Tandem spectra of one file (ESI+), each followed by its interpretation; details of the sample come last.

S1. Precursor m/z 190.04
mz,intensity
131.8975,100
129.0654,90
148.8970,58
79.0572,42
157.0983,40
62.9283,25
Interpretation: Reads as inorganic or metal-containing ion. A better scan would help confirm this. Estimated probability 0.78. Observed at 813 s.

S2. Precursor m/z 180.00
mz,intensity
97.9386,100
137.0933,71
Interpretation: Reads as inorganic or metal-containing ion. A better scan would help confirm this. Estimated probability 0.78. Observed at 812 s.

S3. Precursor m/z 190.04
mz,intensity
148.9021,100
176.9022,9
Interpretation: Reads as inorganic or metal-containing ion. A better scan would help confirm this. Estimated probability 0.78. Observed at 811 s.

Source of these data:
Sample origin: Mus musculus
Mass spectrometer: ABI Sciex 5600 TripleTOF
Sample: material: serum; genotype: wild type; treatment: untreated control; chromatography: Reversed phase; ACQUITY UPLC BEH C18 (100 x 2.1mm,1.7um)
Title: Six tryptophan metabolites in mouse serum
